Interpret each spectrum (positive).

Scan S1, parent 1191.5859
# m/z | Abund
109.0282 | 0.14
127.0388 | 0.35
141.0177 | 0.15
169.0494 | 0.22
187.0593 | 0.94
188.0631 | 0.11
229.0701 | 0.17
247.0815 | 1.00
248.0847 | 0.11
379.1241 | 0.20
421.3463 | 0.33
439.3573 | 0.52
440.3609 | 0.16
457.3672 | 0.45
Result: Small ions: 127.0388 C6H7O3+, 109.0282 C6H5O2+. tR 4.9 min.

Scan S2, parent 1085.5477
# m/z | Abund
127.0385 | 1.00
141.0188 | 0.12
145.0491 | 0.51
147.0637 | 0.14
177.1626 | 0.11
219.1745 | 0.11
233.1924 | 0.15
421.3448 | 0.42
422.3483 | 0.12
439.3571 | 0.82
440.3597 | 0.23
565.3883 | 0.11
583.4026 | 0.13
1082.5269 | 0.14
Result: [M+H]+ of C54H84O22; a weak lead is CC1=C(O)C(=O)CC(OC2CC(C)(C)CC3C4=CCC5C6(C)CCC(OC7OC(C(=O)O)C(O)C(O)C7OC7OC(CO)C(O)C(O)C7OC7OC(CO)C(O)C(O)C7O)C(C)(CO)C6CCC5(C)C4(C)CCC23C)O1 or something close to it. (p = 0.51). tR 5.3 min.
Annotated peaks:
  m/z 127.0385 C6H7O3+
  m/z 141.0188 C6H5O4+
  m/z 145.0491 C6H9O4+
  m/z 177.1626 C13H21+
  m/z 219.1745 C15H23O+
  m/z 421.3448 C30H45O+
  m/z 439.3571 C30H47O2+

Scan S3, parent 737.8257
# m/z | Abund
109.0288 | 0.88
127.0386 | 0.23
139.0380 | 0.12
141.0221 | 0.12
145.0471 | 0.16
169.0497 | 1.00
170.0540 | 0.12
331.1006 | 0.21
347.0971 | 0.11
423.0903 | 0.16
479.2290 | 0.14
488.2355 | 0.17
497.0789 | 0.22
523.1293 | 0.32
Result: Small ions: 127.0386 C6H7O3+, 109.0288 C6H5O2+. tR 5.3 min.

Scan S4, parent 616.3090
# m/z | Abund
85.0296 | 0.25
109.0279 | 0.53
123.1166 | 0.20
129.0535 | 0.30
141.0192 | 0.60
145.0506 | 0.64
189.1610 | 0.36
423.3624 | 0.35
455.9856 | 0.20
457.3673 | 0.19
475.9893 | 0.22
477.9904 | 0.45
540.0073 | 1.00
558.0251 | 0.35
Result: Small ions: 145.0506 C7H5N4+, 123.1166 C9H15+, 109.0279 C6H5O2+. tR 5.3 min.

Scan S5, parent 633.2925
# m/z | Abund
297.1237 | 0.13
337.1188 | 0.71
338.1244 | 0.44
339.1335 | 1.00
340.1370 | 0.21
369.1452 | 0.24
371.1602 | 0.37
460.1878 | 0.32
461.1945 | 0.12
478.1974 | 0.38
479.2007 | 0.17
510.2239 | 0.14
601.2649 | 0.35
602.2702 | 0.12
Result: [M+H]+ of C34H40N4O8; best candidate, uncertain: C=CC1=C(C)C(Cc2[nH]c(C3c4[nH]c(CC5NC(=O)C(C)=C5CCO)c(C)c4C(=O)C3C(=O)OC)c(CCC(=O)O)c2C)NC1=O. Class: Tetrapyrroles and derivatives. (p = 0.67). tR 4.8 min.
Candidates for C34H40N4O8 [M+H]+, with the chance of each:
  C=CC1=C(C)C(Cc2[nH]c(C3c4[nH]c(CC5NC(=O)C(C)=C5CCO)c(C)c4C(=O)C3C(=O)OC)c(CCC(=O)O)c2C)NC1=O, p=67%
  not listed, p=33%
Annotated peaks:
  m/z 297.1237 C17H17N2O3+
  m/z 337.1188 C19H17N2O4+
  m/z 338.1244 C19H18N2O4+•
  m/z 339.1335 C19H19N2O4+
  m/z 369.1452 C23H19N3O2+•
  m/z 371.1602 C20H23N2O5+
  m/z 460.1878 C31H26NO3+ (C3H15N3O5 lost)
  m/z 461.1945 C28H29O6+ (C6H12N4O2 lost)
  m/z 601.2649 C33H37N4O7+ (CH4O lost)

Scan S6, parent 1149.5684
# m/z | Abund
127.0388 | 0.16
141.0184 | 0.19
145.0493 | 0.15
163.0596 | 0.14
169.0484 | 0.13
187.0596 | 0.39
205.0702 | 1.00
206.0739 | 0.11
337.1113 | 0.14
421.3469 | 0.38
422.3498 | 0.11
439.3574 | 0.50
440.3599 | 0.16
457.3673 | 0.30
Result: [M+H]+ of C55H88O25; a weak lead is CC(=O)OC1C(OC2OC(C)C(O)C(O)C2O)C(C)(C)CC2C3=CCC4C5(C)CCC(OC6OC(C(=O)O)C(O)C(OC7OC(CO)C(O)C7O)C6OC6OC(CO)C(O)C(O)C6O)C(C)(C)C5CCC4(C)C3(C)CC(O)C21CO or something close to it. (p = 0.51). tR 4.7 min.
Annotated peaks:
  m/z 127.0388 C6H7O3+
  m/z 141.0184 C6H5O4+
  m/z 145.0493 C6H9O4+
  m/z 163.0596 C6H11O5+
  m/z 169.0484 C8H9O4+
  m/z 187.0596 C8H11O5+
  m/z 205.0702 C8H13O6+
  m/z 337.1113 C13H21O10+
  m/z 421.3469 C30H45O+
  m/z 439.3574 C30H47O2+
  m/z 457.3673 C30H49O3+

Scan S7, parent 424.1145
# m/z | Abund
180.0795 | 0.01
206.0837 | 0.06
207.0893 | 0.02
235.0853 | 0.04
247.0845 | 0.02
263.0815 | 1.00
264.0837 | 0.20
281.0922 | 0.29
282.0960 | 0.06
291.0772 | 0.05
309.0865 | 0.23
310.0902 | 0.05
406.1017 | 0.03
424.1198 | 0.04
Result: C21H18N3O7+; most likely C21H17N3O7 as [M+H]+. No structure assigned. (p = 0.85). tR 4.7 min.
Candidates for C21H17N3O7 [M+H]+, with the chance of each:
  O=C(O)CC(NC(=O)c1cc2c([nH]c3ccccc32)c(-c2ccc(CO)o2)n1)C(=O)O (in silico), p=17%
  not listed, p=83%
Annotated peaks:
  m/z 235.0853 C15H11N2O+ (C6H7NO6 lost)
  m/z 263.0815 C16H11N2O2+ (C5H7NO5 lost)
  m/z 281.0922 C16H13N2O3+ (C5H5NO4 lost)
  m/z 309.0865 C17H13N2O4+ (C4H5NO3 lost)

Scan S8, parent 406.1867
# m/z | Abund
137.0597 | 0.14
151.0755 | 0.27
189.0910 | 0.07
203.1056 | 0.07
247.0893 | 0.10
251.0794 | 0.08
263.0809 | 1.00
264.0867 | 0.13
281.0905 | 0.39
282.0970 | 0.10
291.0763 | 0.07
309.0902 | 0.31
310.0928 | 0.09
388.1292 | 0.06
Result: Small ions: 151.0755 C9H11O2+, 137.0597 C8H9O2+. tR 4.9 min.

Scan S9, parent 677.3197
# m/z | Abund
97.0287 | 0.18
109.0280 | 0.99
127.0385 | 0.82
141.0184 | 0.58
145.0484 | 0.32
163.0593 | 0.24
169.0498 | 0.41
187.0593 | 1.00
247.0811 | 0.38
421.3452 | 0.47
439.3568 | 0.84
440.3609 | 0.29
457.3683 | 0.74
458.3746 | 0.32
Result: Small ions: 141.0184 C6H5O4+, 127.0385 C6H7O3+, 109.0280 C6H5O2+, 97.0287 C5H5O2+. tR 4.8 min.

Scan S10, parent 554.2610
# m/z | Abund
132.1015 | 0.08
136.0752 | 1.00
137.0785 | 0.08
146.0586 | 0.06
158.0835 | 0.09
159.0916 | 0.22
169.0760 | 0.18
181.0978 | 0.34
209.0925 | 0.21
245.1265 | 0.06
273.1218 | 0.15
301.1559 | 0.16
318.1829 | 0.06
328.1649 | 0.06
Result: Small ions: 159.0916 C10H11N2+, 136.0752 C8H10NO+, 132.1015 C6H14NO2+. tR 5.0 min.

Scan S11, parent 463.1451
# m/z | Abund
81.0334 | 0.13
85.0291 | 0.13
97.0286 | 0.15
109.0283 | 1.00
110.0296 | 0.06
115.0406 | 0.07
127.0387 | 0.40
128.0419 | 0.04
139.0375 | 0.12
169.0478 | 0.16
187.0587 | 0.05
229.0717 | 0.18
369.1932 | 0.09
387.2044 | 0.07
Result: Tentative formulas, best first: C20H23N4O9+ (70% of fragment height). Small ions: 127.0387 C6H7O3+, 109.0283 C6H5O2+, 97.0286 C5H5O2+, 81.0334 C5H5O+. tR 5.2 min.

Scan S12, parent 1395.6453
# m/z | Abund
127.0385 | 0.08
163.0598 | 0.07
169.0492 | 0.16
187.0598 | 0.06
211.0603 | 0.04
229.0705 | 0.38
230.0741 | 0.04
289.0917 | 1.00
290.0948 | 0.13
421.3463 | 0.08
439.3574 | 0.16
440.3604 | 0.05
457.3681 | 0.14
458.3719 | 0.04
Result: Small ions: 169.0492 C8H9O4+, 163.0598 C6H11O5+, 127.0385 C6H7O3+. tR 5.0 min.

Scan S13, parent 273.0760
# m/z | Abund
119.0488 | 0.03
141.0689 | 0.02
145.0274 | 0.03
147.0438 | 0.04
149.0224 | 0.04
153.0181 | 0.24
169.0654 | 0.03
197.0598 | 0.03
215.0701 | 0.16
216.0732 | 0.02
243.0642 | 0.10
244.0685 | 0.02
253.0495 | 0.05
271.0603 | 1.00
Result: C15H13O5+; most likely C15H12O5 as [M+H]+. No structure assigned. tR 4.8 min.

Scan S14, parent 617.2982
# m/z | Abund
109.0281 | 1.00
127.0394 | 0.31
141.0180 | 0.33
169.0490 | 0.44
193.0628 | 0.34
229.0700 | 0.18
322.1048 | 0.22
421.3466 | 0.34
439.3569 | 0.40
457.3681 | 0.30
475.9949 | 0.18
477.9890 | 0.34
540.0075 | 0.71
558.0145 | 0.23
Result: Small ions: 141.0180 C6H5O4+, 109.0281 C6H5O2+. tR 5.3 min.

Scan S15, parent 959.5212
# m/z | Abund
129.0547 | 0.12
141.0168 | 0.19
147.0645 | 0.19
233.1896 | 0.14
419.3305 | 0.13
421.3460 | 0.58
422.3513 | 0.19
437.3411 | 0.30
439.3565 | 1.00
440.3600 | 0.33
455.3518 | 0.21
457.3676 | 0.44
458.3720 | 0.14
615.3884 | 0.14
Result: [M+H]+ of C48H78O19; a weak lead is CC1OC(OC2C(OC3C(OC4CCC5(C)C(CCC6(C)C5CC=C5C7CC(C)(CO)CC(O)C7(C)CCC56C)C4(C)CO)OC(C(=O)O)C(O)C3O)OC(CO)C(O)C2O)C(O)C(O)C1O or something close to it. (p = 0.52). tR 5.2 min.
Candidates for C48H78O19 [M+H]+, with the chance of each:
  CC1OC(OC2C(OC3C(OC4CCC5(C)C(CCC6(C)C5CC=C5C7CC(C)(CO)CC(O)C7(C)CCC56C)C4(C)CO)OC(C(=O)O)C(O)C3O)OC(CO)C(O)C2O)C(O)C(O)C1O, p=26%
  soyasaponin A3, CC1OC(OC2C(OC3C(OC4CCC5(C)C(CCC6(C)C5CC=C5C7CC(C)(C)C(O)C(O)C7(C)CCC56C)C4(C)CO)OC(C(=O)O)C(O)C3O)OC(CO)C(O)C2O)C(O)C(O)C1O, p=11%
  CC1OC(OC2C(OC3C(OC4CCC5(C)C(CCC6(C)C5CC=C5C7CC(C)(CO)C(C)C(O)C7(C)CCC56C)C4CO)OC(C(=O)O)C(O)C3O)OC(CO)C(O)C2O)C(O)C(O)C1O, p=5%
  not listed, p=58%
Annotated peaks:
  m/z 129.0547 C6H9O3+
  m/z 147.0645 C6H11O4+
  m/z 233.1896 C16H25O+
  m/z 419.3305 C30H43O+
  m/z 421.3460 C30H45O+
  m/z 437.3411 C30H45O2+
  m/z 439.3565 C30H47O2+
  m/z 455.3518 C30H47O3+
  m/z 457.3676 C30H49O3+
  m/z 615.3884 C36H55O8+

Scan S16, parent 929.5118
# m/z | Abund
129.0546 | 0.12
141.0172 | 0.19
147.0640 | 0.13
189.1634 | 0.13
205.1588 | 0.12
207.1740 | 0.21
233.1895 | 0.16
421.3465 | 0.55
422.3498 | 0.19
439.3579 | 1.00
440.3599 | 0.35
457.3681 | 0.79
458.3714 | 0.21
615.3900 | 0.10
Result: Ion formula C47H77O18+; adduct and structure open. Class: Prenol lipids. (p = 0.99). tR 5.0 min.
Annotated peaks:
  m/z 129.0546 C6H9O3+
  m/z 141.0172 C6H5O4+
  m/z 147.0640 C6H11O4+
  m/z 189.1634 C14H21+
  m/z 205.1588 C14H21O+
  m/z 207.1740 C14H23O+
  m/z 233.1895 C16H25O+
  m/z 421.3465 C30H45O+
  m/z 457.3681 C30H49O3+
  m/z 615.3900 C36H55O8+

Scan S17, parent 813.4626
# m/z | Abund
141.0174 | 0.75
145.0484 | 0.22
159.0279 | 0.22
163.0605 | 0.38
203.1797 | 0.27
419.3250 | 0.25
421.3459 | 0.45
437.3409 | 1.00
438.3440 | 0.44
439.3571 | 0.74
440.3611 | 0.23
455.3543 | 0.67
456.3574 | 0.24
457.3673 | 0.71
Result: [M+H]+ of C42H68O15; a weak lead is Kudzusaponin SA1, CC1(C)CC2C3=CCC4C5(C)CCC(OC6OC(C(=O)O)C(O)C(O)C6OC6OC(CO)C(O)C(O)C6O)C(C)(CO)C5CCC4(C)C3(C)CCC2(C)C(O)C1O or something close to it. (p = 0.51). tR 5.3 min.
Candidates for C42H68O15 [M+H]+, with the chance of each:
  Kudzusaponin SA1, CC1(C)CC2C3=CCC4C5(C)CCC(OC6OC(C(=O)O)C(O)C(O)C6OC6OC(CO)C(O)C(O)C6O)C(C)(CO)C5CCC4(C)C3(C)CCC2(C)C(O)C1O, p=13%
  CC1(CO)CCC2(CO)C(O)CC3(C)C(=CCC4C5(C)CCC(OC6OC(C(=O)O)C(O)C(OC7OC(CO)C(O)C(O)C7O)C6O)C(C)(C)C5CCC43C)C2C1, p=8%
  not listed, p=79%
Annotated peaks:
  m/z 141.0174 C6H5O4+
  m/z 145.0484 C6H9O4+
  m/z 159.0279 C6H7O5+
  m/z 163.0605 C6H11O5+
  m/z 203.1797 C15H23+
  m/z 421.3459 C30H45O+
  m/z 437.3409 C30H45O2+
  m/z 439.3571 C30H47O2+
  m/z 457.3673 C30H49O3+

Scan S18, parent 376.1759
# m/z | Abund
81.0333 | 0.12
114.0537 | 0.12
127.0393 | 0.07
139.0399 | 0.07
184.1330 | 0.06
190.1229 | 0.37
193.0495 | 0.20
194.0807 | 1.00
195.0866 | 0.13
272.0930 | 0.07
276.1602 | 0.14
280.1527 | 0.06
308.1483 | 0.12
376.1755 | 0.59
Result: Small ions: 127.0393 C6H7O3+, 81.0333 C5H5O+. tR 4.6 min.

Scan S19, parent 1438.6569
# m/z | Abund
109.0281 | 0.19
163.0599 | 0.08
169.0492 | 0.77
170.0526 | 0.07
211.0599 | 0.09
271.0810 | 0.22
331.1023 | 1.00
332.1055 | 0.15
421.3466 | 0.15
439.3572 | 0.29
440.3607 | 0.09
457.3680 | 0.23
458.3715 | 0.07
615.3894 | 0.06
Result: Small ions: 169.0492 C8H9O4+, 163.0599 C6H11O5+, 109.0281 C6H5O2+. tR 5.4 min.

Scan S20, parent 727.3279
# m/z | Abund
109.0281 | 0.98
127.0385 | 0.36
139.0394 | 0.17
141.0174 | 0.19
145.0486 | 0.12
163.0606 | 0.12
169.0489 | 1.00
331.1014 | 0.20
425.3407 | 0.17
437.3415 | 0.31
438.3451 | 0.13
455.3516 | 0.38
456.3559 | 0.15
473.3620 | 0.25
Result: Small ions: 127.0385 C6H7O3+, 109.0281 C6H5O2+. tR 5.1 min.

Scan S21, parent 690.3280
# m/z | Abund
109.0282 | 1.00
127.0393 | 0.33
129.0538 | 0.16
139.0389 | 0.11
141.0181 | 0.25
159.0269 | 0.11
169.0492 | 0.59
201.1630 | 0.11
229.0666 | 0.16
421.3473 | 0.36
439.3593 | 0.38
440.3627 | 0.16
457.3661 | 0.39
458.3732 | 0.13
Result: Small ions: 169.0492 C8H9O4+, 141.0181 C6H5O4+, 139.0389 C7H7O3+, 127.0393 C6H7O3+, 109.0282 C6H5O2+. tR 5.2 min.

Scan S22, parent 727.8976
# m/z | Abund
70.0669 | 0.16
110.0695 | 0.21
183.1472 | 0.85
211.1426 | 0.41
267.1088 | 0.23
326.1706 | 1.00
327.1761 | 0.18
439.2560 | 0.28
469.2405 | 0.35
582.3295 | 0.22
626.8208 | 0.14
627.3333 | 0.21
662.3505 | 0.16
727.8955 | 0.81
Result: Unassigned. tR 4.9 min.

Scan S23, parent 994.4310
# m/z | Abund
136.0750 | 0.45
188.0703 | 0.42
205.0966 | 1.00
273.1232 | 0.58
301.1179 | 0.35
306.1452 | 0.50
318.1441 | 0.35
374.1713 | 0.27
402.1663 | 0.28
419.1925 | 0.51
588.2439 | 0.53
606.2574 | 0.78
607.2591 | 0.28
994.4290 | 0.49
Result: Unknown. tR 4.5 min.

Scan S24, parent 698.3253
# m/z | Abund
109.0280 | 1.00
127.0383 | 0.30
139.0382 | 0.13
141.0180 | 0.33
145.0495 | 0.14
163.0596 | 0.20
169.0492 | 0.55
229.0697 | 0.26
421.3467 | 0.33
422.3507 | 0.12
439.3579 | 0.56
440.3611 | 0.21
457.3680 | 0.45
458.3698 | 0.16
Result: Small ions: 169.0492 C8H9O4+, 141.0180 C6H5O4+, 109.0280 C6H5O2+. tR 5.1 min.

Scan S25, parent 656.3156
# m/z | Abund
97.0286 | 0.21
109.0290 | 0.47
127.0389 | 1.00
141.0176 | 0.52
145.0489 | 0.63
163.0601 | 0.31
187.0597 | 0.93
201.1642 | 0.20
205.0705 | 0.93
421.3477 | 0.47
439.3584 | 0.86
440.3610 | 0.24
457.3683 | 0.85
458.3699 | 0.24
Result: Small ions: 127.0389 C6H7O3+, 97.0286 C5H5O2+. tR 4.5 min.

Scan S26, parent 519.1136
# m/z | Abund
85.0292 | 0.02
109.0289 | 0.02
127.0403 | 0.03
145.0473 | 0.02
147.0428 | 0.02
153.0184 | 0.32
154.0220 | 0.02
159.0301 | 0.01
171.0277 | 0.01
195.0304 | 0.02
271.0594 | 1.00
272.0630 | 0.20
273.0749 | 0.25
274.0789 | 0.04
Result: [M+H]+ of C24H22O13; probably O=C(O)CC(=O)OCC1OC(Oc2cc(O)c3c(=O)cc(-c4ccc(O)cc4)oc3c2)C(O)C(O)C1O or a near isomer. (p = 0.80). tR 4.3 min.
Annotated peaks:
  m/z 153.0184 C7H5O4+
  m/z 271.0594 C15H11O5+
  m/z 273.0749 C15H13O5+

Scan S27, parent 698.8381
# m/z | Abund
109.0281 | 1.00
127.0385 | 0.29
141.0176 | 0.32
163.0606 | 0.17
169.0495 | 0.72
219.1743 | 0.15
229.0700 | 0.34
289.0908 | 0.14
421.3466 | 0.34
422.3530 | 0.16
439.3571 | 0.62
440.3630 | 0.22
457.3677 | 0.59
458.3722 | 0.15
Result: Small ions: 127.0385 C6H7O3+, 109.0281 C6H5O2+. tR 5.1 min.

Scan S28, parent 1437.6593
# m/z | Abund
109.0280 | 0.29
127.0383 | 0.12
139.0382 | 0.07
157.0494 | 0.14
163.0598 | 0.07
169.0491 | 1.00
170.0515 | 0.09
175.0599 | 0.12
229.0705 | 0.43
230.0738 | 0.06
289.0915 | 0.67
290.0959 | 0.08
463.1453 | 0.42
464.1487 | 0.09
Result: Small ions: 163.0598 C6H11O5+, 157.0494 C7H9O4+, 109.0280 C6H5O2+. tR 5.2 min.

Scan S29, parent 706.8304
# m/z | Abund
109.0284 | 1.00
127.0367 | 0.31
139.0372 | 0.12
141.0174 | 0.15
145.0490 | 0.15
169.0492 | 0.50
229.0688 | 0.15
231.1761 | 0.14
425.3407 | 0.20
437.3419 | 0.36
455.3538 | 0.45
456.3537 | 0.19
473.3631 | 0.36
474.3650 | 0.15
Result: Small ions: 169.0492 C8H9O4+, 109.0284 C6H5O2+. tR 4.9 min.

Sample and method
Source given for the study: food metagenome
Acquired on: maXis
Preparation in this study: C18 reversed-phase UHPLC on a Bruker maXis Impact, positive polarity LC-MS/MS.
Study design: A test dataset of diverse food samples (plant, meat, dairy, fish, processed foods) analysed by untargeted LC-MS/MS for a food ontology and metabolomics workshop. Each run is a different food item; no experimental intervention is designed.
Material: extra firm tofu, fried with multiple ingredients
Setting: food
Method: maXis Impact C18 RP-UHPLC positive mode
Title: GFOP CMI workshop test data
Tags: CMI workshop
MassIVE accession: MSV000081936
